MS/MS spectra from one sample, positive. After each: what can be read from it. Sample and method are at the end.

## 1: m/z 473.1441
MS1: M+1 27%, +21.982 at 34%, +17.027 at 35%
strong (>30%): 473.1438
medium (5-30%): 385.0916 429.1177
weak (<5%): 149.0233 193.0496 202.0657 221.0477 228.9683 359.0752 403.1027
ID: [M+H]+ of C24H24O10; a weak lead is O=C1OCCOCCOC(=O)c2cccc(c2)C(=O)OCCOCCOC(=O)c2cccc1c2 or something close to it. (p = 0.52). Retention 2.3 min. CE 23.
Candidates for C24H24O10 [M+H]+, with the chance of each: O=C1OCCOCCOC(=O)c2ccc(cc2)C(=O)OCCOCCOC(=O)c2ccc1cc2: 0.30; O=C1OCCOCCOC(=O)c2cccc(c2)C(=O)OCCOCCOC(=O)c2cccc1c2: 0.26; O=C1OCCOCCOC(=O)c2ccccc2C(=O)OCCOCCOC(=O)c2ccccc21: 0.05; something else: 0.39
Assigned peaks: 473.1438 C24H25O10+ (precursor); 429.1177 C22H21O9+ (C2H4O lost); 403.1027 C20H19O9+ (C4H6O lost); 385.0916 C20H17O8+ (C4H8O2 lost); 359.0752 C18H15O8+ (C6H10O2 lost); 193.0496 C10H9O4+

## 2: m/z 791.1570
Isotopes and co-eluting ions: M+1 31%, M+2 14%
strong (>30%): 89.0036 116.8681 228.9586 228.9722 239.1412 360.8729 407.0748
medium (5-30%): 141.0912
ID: Ion formula probably C40H32NaO16+. This ion alone may not settle the call. Retention 2.3 min. CE 23.

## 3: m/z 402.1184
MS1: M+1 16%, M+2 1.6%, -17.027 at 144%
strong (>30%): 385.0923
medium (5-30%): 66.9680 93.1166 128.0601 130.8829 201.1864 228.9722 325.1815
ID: Ion formula probably C20H20NO8+. This ion alone may not settle the call. Some main peaks are unassigned, so the spectrum may be mixed. Retention 2.3 min. CE 23.

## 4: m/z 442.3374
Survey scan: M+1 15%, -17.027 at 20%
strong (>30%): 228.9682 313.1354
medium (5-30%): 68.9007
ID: Ion formula probably C21H48NO8+. This ion alone may not settle the call. Retention 2.3 min. CE 23.

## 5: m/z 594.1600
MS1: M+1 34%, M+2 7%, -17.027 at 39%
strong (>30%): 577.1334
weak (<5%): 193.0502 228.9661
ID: Ion formula probably C30H28NO12+. (p = 0.72). Retention 2.3 min. CE 23.
Assigned peaks: 577.1334 C30H25O12+ (NH3 lost)

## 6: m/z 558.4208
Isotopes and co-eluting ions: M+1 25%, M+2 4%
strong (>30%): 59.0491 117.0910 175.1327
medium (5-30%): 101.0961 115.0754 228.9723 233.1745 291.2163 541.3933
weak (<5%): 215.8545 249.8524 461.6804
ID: [M+NH4]+ of C27H56O10, probably PPG (9), CC(O)COC(C)COC(C)COC(C)COC(C)COC(C)COC(C)COC(C)COC(C)CO. (p = 0.86). Retention 2.3 min. CE 23.
Candidates for C27H56O10 [M+NH4]+, with the chance of each: PPG (9), CC(O)COC(C)COC(C)COC(C)COC(C)COC(C)COC(C)COC(C)COC(C)CO: 0.86; something else: 0.14
Assigned peaks: 541.3933 C27H57O10+ (NH3 lost); 291.2163 C15H31O5+; 233.1745 C12H25O4+; 175.1327 C9H19O3+; 117.0910 C6H13O2+; 115.0754 C6H11O2+; 101.0961 C6H13O+; 59.0491 C3H7O+

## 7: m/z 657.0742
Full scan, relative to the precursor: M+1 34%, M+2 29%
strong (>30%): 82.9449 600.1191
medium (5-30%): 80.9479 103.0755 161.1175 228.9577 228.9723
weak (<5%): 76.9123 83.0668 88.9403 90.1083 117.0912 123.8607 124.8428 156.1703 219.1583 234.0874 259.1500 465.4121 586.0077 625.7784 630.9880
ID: Reads as inorganic or metal-containing ion. (p = 0.80). Retention 2.3 min. CE 23.

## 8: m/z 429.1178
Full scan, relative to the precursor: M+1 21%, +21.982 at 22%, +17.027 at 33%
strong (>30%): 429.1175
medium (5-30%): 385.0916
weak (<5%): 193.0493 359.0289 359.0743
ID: Reads as siloxane background ion. This scan alone may not settle the call. (p = 0.93). Retention 2.4 min. CE 23.

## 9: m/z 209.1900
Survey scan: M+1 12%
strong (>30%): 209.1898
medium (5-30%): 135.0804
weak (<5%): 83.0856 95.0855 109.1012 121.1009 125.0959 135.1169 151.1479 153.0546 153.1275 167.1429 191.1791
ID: Ion formula C14H25O+; adduct and structure open. (p = 1.00). Retention 2.4 min. CE 23.
Candidates, with the chance of each: 2,4,7,9-Tetramethyl-5-decyne-4,7-diol, CC(C)CC(C)(O)C#CC(C)(O)CC(C)C as [M+H-H2O]+: 0.30; 1,3a,7,7,7a-pentamethyl-3,4,5,6-tetrahydro-1H-inden-2-one, CC1C(=O)CC2(C)CCCC(C)(C)C12C as [M+H]+: 0.06; 2-hexyl-4,4-dimethylcyclohex-2-en-1-one, CCCCCCC1=CC(C)(C)CCC1=O as [M+H]+: 0.03; 3-hexyl-5,5-dimethylcyclohex-2-en-1-one, CCCCCCC1=CC(=O)CC(C)(C)C1 as [M+H]+: 0.03; something else: 0.58
Assigned peaks: 209.1898 C14H25O+ (precursor); 191.1791 C14H23+ (H2O lost); 167.1429 C11H19O+ (C3H6 lost); 153.1275 C10H17O+ (C4H8 lost); 151.1479 C11H19+ (C3H6O lost); 135.1169 C10H15+ (C4H10O lost); 125.0959 C8H13O+ (C6H12 lost); 121.1009 C9H13+ (C5H12O lost); 109.1012 C8H13+ (C6H12O lost); 95.0855 C7H11+ (C7H14O lost); 83.0856 C6H11+ (C8H14O lost)

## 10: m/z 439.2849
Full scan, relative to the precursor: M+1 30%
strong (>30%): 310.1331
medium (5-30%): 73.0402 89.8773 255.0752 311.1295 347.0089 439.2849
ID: Candidate ion formulas, none certain: C29H35N4+ (57% of fragment height). Under C29H35N4+: assigned ions: 311.1295 C20H15N4+, 310.1331 C21H16N3+. Retention 2.4 min. CE 23.

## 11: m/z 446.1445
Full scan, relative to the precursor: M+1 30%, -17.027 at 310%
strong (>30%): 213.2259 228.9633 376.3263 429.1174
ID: Ion formula probably C22H24NO9+. This ion alone may not settle the call. Retention 2.4 min. CE 23.

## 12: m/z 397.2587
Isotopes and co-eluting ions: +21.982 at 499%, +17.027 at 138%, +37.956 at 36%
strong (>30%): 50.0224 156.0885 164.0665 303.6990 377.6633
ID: Ion formula probably C22H37O6+. This scan alone may not settle the call. Retention 2.4 min. CE 23.

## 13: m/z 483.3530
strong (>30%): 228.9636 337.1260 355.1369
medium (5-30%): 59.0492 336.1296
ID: Ion formula probably C24H51O9+. This scan alone may not settle the call. Some main peaks are unassigned, so the spectrum may be mixed. The spectrum may be mixed. Retention 2.4 min. CE 23.

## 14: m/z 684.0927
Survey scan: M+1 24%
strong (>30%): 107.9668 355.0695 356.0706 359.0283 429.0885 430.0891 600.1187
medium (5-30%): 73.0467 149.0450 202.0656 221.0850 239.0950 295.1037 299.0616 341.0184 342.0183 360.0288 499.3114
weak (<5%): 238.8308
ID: Reads as siloxane background ion. This scan alone may not settle the call. (p = 0.93). Retention 2.4 min. CE 23.

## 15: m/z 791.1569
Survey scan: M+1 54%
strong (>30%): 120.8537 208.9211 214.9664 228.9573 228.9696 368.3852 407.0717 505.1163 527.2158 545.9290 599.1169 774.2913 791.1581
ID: Ion formula probably C40H32NaO16+. This ion alone may not settle the call. Retention 2.5 min. CE 23.

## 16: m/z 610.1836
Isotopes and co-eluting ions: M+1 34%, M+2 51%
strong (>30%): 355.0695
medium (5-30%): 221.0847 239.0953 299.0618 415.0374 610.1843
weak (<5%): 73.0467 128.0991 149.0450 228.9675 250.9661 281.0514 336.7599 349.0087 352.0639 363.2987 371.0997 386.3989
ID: Reads as siloxane background ion. (p = 0.95). Retention 2.5 min. CE 23.

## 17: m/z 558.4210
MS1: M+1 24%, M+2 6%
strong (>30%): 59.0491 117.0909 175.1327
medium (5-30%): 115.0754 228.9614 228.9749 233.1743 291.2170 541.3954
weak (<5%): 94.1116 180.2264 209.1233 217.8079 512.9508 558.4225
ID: [M+NH4]+ of C27H56O10, probably PPG (9), CC(O)COC(C)COC(C)COC(C)COC(C)COC(C)COC(C)COC(C)COC(C)CO. (p = 0.86). Retention 2.5 min. CE 23.
Candidates for C27H56O10 [M+NH4]+, with the chance of each: PPG (9), CC(O)COC(C)COC(C)COC(C)COC(C)COC(C)COC(C)COC(C)COC(C)CO: 0.86; something else: 0.14
Assigned peaks: 558.4225 C27H60NO10+ (precursor); 541.3954 C27H57O10+ (NH3 lost); 291.2170 C15H31O5+; 233.1743 C12H25O4+; 175.1327 C9H19O3+; 117.0909 C6H13O2+; 115.0754 C6H11O2+; 59.0491 C3H7O+

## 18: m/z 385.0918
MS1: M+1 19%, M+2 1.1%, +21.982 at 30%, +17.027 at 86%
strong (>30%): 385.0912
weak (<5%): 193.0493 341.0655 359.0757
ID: Tentatively O=C1OCCOC(=O)c2ccc(cc2)C(=O)OCCOC(=O)c2ccc1cc2 (C20H16O8, [M+H]+). (p = 0.63). Retention 2.5 min. CE 23.
Candidates for C20H16O8 [M+H]+, with the chance of each: O=C1OCCOC(=O)c2ccc(cc2)C(=O)OCCOC(=O)c2ccc1cc2: 0.63; O=C1OCCOC(=O)c2cccc(c2)C(=O)OCCOC(=O)c2cccc1c2: 0.05; something else: 0.32
Assigned peaks: 385.0912 C20H17O8+ (precursor); 359.0757 C18H15O8+ (C2H2 lost); 341.0655 C18H13O7+ (C2H4O lost); 193.0493 C10H9O4+ (C10H8O4 lost)

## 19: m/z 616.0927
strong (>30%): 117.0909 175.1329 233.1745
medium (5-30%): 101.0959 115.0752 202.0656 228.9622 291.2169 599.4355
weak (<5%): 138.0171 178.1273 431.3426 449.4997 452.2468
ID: Unknown. The spectrum may be mixed. Retention 2.5 min. CE 23.

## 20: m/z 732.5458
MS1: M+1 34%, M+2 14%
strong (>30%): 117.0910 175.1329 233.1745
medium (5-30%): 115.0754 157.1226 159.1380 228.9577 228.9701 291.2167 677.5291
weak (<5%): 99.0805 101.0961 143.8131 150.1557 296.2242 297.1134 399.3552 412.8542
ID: [M+NH4]+ of C36H74O13, probably PPG (12), CC(O)COC(C)COC(C)COC(C)COC(C)COC(C)COC(C)COC(C)COC(C)COC(C)COC(C)COC(C)CO. (p = 0.88). Retention 2.5 min. CE 23.
Candidates for C36H74O13 [M+NH4]+, with the chance of each: PPG (12), CC(O)COC(C)COC(C)COC(C)COC(C)COC(C)COC(C)COC(C)COC(C)COC(C)COC(C)COC(C)CO: 0.88; something else: 0.12
Assigned peaks: 291.2167 C15H31O5+; 233.1745 C12H25O4+; 175.1329 C9H19O3+; 159.1380 C9H19O2+; 157.1226 C9H17O2+; 117.0910 C6H13O2+; 115.0754 C6H11O2+; 101.0961 C6H13O+; 99.0805 C6H11O+

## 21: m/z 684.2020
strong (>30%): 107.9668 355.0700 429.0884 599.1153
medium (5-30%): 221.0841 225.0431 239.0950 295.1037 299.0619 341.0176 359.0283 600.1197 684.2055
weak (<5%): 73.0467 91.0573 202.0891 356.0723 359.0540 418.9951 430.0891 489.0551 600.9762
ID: Reads as siloxane background ion. This scan alone may not settle the call. (p = 0.93) The spectrum may be mixed. Retention 2.5 min. CE 23.

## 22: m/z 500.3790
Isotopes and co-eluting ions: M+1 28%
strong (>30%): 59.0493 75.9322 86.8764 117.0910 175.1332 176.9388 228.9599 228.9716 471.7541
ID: Tentatively PPG (8), CC(O)COC(C)COC(C)COC(C)COC(C)COC(C)COC(C)COC(C)CO (C24H50O9, [M+NH4]+). (p = 0.57). Retention 2.5 min. CE 23.
Candidates for C24H50O9 [M+NH4]+, with the chance of each: PPG (8), CC(O)COC(C)COC(C)COC(C)COC(C)COC(C)COC(C)COC(C)CO: 0.57; something else: 0.43
Assigned peaks: 175.1332 C9H19O3+; 117.0910 C6H13O2+; 59.0493 C3H7O+

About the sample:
Species: Homo sapiens
Instrument: Thermo Orbitrap Exploris 240
Preparation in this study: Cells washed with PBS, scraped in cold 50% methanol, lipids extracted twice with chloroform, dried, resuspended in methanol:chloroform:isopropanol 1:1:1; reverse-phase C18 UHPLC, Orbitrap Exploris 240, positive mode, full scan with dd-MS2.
Sample metadata: strain: HFF-hTERT fibroblasts; time: 72 hours post infection; treatment: mock infection; material: cultured fibroblast cells; infection status: Uninfected
Project: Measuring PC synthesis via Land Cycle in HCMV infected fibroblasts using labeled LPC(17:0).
